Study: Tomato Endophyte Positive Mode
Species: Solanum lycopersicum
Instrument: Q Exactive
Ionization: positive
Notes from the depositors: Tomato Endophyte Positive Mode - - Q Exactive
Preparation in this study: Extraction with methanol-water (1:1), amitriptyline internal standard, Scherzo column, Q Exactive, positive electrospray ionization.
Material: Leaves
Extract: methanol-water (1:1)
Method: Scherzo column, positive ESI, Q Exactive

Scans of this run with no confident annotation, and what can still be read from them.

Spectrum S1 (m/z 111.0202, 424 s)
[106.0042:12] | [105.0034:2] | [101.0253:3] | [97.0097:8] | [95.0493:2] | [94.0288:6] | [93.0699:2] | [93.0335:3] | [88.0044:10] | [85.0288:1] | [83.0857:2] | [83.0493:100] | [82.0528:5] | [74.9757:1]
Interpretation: Unknown.

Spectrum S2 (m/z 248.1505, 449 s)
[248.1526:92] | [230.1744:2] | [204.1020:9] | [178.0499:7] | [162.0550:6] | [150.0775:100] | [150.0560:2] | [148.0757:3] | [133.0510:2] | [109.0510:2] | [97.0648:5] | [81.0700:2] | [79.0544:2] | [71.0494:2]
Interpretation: Low-mass fragments fit 150.0775 C6H8N5+. Ranked ion formulas (unconfirmed): C12H18N5O+ 0.43.

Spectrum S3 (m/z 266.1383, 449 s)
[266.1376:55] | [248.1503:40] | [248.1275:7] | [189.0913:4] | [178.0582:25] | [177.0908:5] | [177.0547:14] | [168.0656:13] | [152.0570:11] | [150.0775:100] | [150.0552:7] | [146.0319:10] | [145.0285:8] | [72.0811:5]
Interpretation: The ion is C14H20NO4+. A better scan would help confirm this.

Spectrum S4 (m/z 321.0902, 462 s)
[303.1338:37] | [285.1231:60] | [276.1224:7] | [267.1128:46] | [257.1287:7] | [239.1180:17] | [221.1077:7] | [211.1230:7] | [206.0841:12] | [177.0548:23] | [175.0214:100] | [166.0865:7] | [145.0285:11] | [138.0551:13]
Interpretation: Low-mass fragments fit 138.0551 C7H8NO2+.

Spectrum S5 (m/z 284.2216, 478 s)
[284.2212:100] precursor | [210.1210:13] | [147.0441:40] | [130.0650:16] C9H8N+ | [121.0650:28] C8H9O+ | [120.0809:24] C8H10N+ | [109.1010:10] C8H13+ | [107.0492:14] C7H7O+ | [95.0856:17] C7H11+ | [93.0700:19] C7H9+ | [86.0965:10] C5H12N+ | [84.0809:21] C5H10N+ | [81.0701:23] C6H9+ | [79.0544:11] C6H7+
Interpretation: Ion formula probably C16H30NO3+. A better scan would help confirm this.

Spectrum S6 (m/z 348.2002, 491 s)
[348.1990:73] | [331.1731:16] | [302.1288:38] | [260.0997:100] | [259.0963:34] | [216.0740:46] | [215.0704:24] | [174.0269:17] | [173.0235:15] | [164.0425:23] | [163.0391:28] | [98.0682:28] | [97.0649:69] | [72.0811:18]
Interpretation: Ion formula probably C19H27N2O4+. What was isolated is the M+1 isotope of that ion.

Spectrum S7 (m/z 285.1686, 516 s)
[285.1693:34] precursor | [211.1330:36] C12H19O3+ | [193.1224:82] C12H17O2+ | [175.1118:26] C12H15O+ | [148.0475:24] | [147.1168:25] C11H15+ | [147.0441:24] C9H7O2+ | [105.0699:24] C8H9+ | [95.0492:42] C6H7O+ | [91.0543:29] C7H7+ | [85.0285:34] C4H5O2+ | [83.0857:35] C6H11+ | [81.0700:25] C6H9+ | [81.0337:100] C5H5O+
Interpretation: Likely formula C15H24O5 ([M+H]+, ion C15H25O5+). Class: Fatty Acyls.
Possible structures for C15H24O5 [M+H]+ (probability): O=C(CCCCCCCc1ccco1)OCC(O)CO (in silico), p=0.11; CCC=CCC1C(=O)CCC1CC(=O)OCC(O)CO, p=0.10; other, p=0.79

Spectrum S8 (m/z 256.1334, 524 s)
[256.1335:100] precursor | [226.0866:16] C14H12NO2+ | [193.1224:7] | [192.1384:5] | [182.0966:8] C13H12N+ | [175.1119:6] C12H15O+ | [167.0888:5] | [135.1169:11] C10H15+ | [133.1013:9] C10H13+ | [107.0856:8] C8H11+ | [105.0700:6] C8H9+ | [95.0492:6] C6H7O+ | [93.0700:11] C7H9+ | [91.0543:6] C7H7+
Interpretation: Ion formula probably C16H18NO2+.

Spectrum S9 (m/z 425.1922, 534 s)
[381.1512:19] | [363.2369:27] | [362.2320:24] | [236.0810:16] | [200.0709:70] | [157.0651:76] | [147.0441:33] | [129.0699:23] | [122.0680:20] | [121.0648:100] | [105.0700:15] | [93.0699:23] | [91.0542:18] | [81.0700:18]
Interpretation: Low-mass fragments fit 129.0699 C10H9+, 121.0648 C8H9O+, 105.0700 C8H9+, 93.0699 C7H9+, 91.0542 C7H7+, 81.0700 C6H9+. Commonly read as 91.0542 (benzyl or tropylium), though other structures fit. Ranked ion formulas (unconfirmed): C20H29N2O8+ 0.12.

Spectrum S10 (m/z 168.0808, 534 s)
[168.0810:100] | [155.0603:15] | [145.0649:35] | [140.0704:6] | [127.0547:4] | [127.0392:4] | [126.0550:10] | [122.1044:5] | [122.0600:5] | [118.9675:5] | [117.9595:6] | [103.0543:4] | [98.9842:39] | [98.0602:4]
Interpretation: Low-mass fragments fit 127.0547 C10H7+.

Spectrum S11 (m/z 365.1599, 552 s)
[291.1951:30] | [273.1847:28] | [145.1012:23] C11H13+ | [135.0804:43] C9H11O+ | [131.0856:23] C10H11+ | [119.0856:27] C9H11+ | [113.0597:100] C6H9O2+ | [109.0648:58] C7H9O+ | [107.0855:28] C8H11+ | [105.0699:27] C8H9+ | [95.0492:57] C6H7O+ | [93.0699:35] C7H9+ | [85.0649:32] C5H9O+ | [81.0700:25] C6H9+
Interpretation: The ion is C19H25O7+. A better scan would help confirm this.

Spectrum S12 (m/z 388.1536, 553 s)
[388.1539:18] precursor | [245.0591:11] C9H13N2O4S+ | [210.1127:100] C11H16NO3+ | [168.0656:21] C8H10NO3+ | [147.0442:18] C9H7O2+ | [142.0500:49] C6H8NO3+ | [142.0332:11] | [137.0599:11] C8H9O2+ | [136.0756:11] C8H10NO+ | [130.0500:32] C5H8NO3+ | [116.0166:12] C4H6NOS+ | [114.0551:30] C5H8NO2+ | [84.0446:36] C4H6NO+ | [81.0701:51] C6H9+
Interpretation: Likely formula C16H25N3O6S ([M+H]+, ion C16H26N3O6S+). Class: Carboxylic acids and derivatives.

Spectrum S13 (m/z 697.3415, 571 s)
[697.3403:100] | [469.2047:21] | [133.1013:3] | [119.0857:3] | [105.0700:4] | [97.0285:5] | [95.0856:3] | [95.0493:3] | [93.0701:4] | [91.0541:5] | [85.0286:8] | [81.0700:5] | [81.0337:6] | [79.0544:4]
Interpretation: Low-mass fragments fit 133.1013 C10H13+, 119.0857 C9H11+, 105.0700 C8H9+, 97.0285 C5H5O2+, 95.0856 C7H11+, 95.0493 C6H7O+, 93.0701 C7H9+, 91.0541 C7H7+, 85.0286 C4H5O2+, 81.0700 C6H9+, 81.0337 C5H5O+, 79.0544 C6H7+. Commonly read as 91.0541 (benzyl or tropylium), though other structures fit.

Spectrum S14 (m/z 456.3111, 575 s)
[456.3109:47] precursor | [209.1538:100] C13H21O2+ | [191.1431:54] C13H19O+ | [165.1275:42] C11H17O+ | [151.1119:55] C10H15O+ | [149.1325:20] C11H17+ | [137.0962:39] C9H13O+ | [133.1012:67] C10H13+ | [121.1013:23] C9H13+ | [121.0649:67] C8H9O+ | [109.0648:16] C7H9O+ | [107.0856:26] C8H11+ | [95.0492:21] C6H7O+ | [85.0285:17] C4H5O2+
Interpretation: Ion formula probably C28H42NO4+.

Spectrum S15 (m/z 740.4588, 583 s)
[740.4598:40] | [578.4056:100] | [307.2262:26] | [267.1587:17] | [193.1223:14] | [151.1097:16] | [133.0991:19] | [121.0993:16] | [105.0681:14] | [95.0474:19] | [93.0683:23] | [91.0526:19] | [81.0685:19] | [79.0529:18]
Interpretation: Mass differences fit C6H10O5 to 578.4056.

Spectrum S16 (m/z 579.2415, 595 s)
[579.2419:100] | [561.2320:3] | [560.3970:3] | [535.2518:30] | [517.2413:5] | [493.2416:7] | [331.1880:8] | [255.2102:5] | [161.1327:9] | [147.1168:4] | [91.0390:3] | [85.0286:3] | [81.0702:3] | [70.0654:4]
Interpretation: Mass differences fit CO2 to 535.2518, C3H2O3 to 493.2416. Low-mass fragments fit 161.1327 C12H17+, 147.1168 C11H15+, 91.0390 C3H7O3+, 85.0286 C4H5O2+, 81.0702 C6H9+, 70.0654 C4H8N+.

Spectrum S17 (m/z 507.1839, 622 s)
[507.1826:100] precursor | [463.1937:37] C22H32NaO9+ | [421.1832:14] C20H30NaO8+ | [289.0532:7] C9H14NaO9+ | [259.1300:3] C14H20NaO3+ | [145.1010:2] C11H13+ | [119.0855:2] C9H11+ | [107.0853:2] C8H11+ | [97.0647:2] C6H9O+ | [95.0856:4] C7H11+ | [93.0699:4] C7H9+ | [91.0543:3] C7H7+ | [81.0700:4] C6H9+ | [79.0543:2] C6H7+
Interpretation: Ion formula probably C23H32NaO11+. This ion alone may not settle the call.

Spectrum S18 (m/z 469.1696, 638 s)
[447.3469:8] | [277.1069:50] C15H17O5+ | [260.1001:8] | [259.0964:100] C15H15O4+ | [215.0705:73] C13H11O3+ | [173.0235:39] | [163.0391:55] C9H7O3+ | [161.0233:13] C9H5O3+ | [159.0440:5] C10H7O2+ | [145.0285:5] C9H5O2+ | [135.0440:5] C8H7O2+ | [97.0649:68] C6H9O+ | [95.0493:5] C6H7O+ | [79.0544:6] C6H7+
Interpretation: Ion formula probably C22H29O11+. This ion alone may not settle the call.

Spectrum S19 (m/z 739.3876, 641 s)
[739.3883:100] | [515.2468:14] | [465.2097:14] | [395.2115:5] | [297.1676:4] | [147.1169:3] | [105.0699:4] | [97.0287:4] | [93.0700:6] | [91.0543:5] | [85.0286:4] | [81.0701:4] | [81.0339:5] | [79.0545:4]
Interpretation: Low-mass fragments fit 147.1169 C11H15+, 105.0699 C8H9+, 97.0287 C5H5O2+, 93.0700 C7H9+, 91.0543 C7H7+, 85.0286 C4H5O2+, 81.0701 C6H9+, 81.0339 C5H5O+, 79.0545 C6H7+. Commonly read as 91.0543 (benzyl or tropylium), though other structures fit. Ranked ion formulas (unconfirmed): C42H59O9S+ 0.44; C36H60NaO14+ 0.12.

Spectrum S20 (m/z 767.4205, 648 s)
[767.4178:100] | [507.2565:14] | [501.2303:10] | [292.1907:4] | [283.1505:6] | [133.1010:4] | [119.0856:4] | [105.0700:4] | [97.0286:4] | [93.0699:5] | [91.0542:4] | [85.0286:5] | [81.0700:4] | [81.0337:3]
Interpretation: Low-mass fragments fit 133.1010 C10H13+, 119.0856 C9H11+, 105.0700 C8H9+, 97.0286 C5H5O2+, 93.0699 C7H9+, 91.0542 C7H7+, 85.0286 C4H5O2+, 81.0700 C6H9+, 81.0337 C5H5O+. Commonly read as 91.0542 (benzyl or tropylium), though other structures fit.

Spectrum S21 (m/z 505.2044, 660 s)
[505.2045:100] precursor | [233.1902:20] C16H25O+ | [216.1831:10] | [215.1798:21] C16H23+ | [149.1326:10] C11H17+ | [135.1169:19] C10H15+ | [131.0856:10] C10H11+ | [121.1013:16] C9H13+ | [109.1012:13] C8H13+ | [107.0856:13] C8H11+ | [95.0856:16] C7H11+ | [93.0700:21] C7H9+ | [81.0701:19] C6H9+ | [79.0544:14] C6H7+
Interpretation: Ion formula probably C24H34NaO10+. This ion alone may not settle the call.

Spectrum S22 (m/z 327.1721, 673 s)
[327.1723:30] precursor | [273.1848:100] C18H25O2+ | [209.1151:21] | [189.1122:29] | [145.1013:30] C11H13+ | [131.0857:19] C10H11+ | [125.0962:45] C8H13O+ | [119.0856:30] C9H11+ | [107.0856:23] C8H11+ | [105.0700:19] C8H9+ | [97.1013:49] C7H13+ | [93.0700:20] C7H9+ | [83.0857:22] C6H11+ | [81.0701:27] C6H9+
Interpretation: Ion formula probably C18H28ClO3+.

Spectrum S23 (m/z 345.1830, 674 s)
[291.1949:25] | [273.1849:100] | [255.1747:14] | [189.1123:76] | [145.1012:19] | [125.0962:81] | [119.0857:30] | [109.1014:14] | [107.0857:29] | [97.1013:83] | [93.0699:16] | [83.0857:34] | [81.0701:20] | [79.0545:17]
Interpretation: Low-mass fragments fit 145.1012 C11H13+, 125.0962 C8H13O+, 119.0857 C9H11+, 109.1014 C8H13+, 107.0857 C8H11+, 97.1013 C7H13+, 93.0699 C7H9+, 83.0857 C6H11+, 81.0701 C6H9+, 79.0545 C6H7+.

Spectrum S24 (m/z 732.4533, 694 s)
[517.3524:34] | [499.3419:46] | [307.2264:86] C19H31O3+ | [267.1589:100] C15H23O4+ | [215.1797:26] C16H23+ | [135.1168:27] C10H15+ | [121.1012:35] C9H13+ | [95.0855:35] C7H11+ | [95.0492:24] C6H7O+ | [93.0700:47] C7H9+ | [91.0542:25] C7H7+ | [81.0700:38] C6H9+ | [81.0337:56] C5H5O+ | [79.0544:39] C6H7+
Interpretation: Ion formula probably C37H66NO13+.

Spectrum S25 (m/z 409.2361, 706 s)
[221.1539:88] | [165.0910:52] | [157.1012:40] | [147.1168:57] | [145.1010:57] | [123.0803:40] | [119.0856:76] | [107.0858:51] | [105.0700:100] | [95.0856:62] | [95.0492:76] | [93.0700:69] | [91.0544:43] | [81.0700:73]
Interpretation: Low-mass fragments fit 157.1012 C12H13+, 147.1168 C11H15+, 145.1010 C11H13+, 123.0803 C8H11O+, 119.0856 C9H11+, 107.0858 C8H11+, 105.0700 C8H9+, 95.0856 C7H11+, 95.0492 C6H7O+, 93.0700 C7H9+, 91.0544 C7H7+, 81.0700 C6H9+. Commonly read as 91.0544 (benzyl or tropylium), though other structures fit.

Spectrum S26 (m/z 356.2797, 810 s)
[275.2003:54] C18H27O2+ | [197.1537:24] C12H21O2+ | [151.1118:84] C10H15O+ | [133.1012:100] C10H13+ | [125.0961:42] C8H13O+ | [119.0856:21] C9H11+ | [109.1012:52] C8H13+ | [107.0856:41] C8H11+ | [105.0699:38] C8H9+ | [95.0855:37] C7H11+ | [93.0699:35] C7H9+ | [91.0542:35] C7H7+ | [81.0700:57] C6H9+ | [79.0545:23] C6H7+
Interpretation: Tentatively the lipid FA 18:3;O2 ethyl ester (C20H34O4, [M+NH4]+).

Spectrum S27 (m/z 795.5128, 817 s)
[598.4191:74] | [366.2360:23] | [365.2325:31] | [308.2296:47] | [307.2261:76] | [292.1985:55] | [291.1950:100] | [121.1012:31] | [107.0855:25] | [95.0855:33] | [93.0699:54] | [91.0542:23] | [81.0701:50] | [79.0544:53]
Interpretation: Low-mass fragments fit 121.1012 C9H13+, 107.0855 C8H11+, 95.0855 C7H11+, 93.0699 C7H9+, 91.0542 C7H7+, 81.0701 C6H9+, 79.0544 C6H7+. Commonly read as 91.0542 (benzyl or tropylium), though other structures fit.

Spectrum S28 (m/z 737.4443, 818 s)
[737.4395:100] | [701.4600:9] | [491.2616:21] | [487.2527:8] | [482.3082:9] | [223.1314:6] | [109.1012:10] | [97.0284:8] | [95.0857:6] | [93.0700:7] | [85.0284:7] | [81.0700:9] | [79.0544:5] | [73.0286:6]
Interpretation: Low-mass fragments fit 109.1012 C8H13+, 97.0284 C5H5O2+, 95.0857 C7H11+, 93.0700 C7H9+, 85.0284 C4H5O2+, 81.0700 C6H9+, 79.0544 C6H7+, 73.0286 C3H5O2+.

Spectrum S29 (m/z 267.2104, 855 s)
[267.2108:100] precursor | [211.1488:28] C16H19+ | [197.1324:27] C15H17+ | [185.1326:33] C14H17+ | [157.1012:25] C12H13+ | [133.1013:23] C10H13+ | [123.0803:37] | [119.0855:51] C9H11+ | [109.0649:23] | [105.0700:28] C8H9+ | [95.0856:27] C7H11+ | [93.0699:23] C7H9+ | [81.0700:27] C6H9+ | [81.0336:58]
Interpretation: The ion is C20H27+.
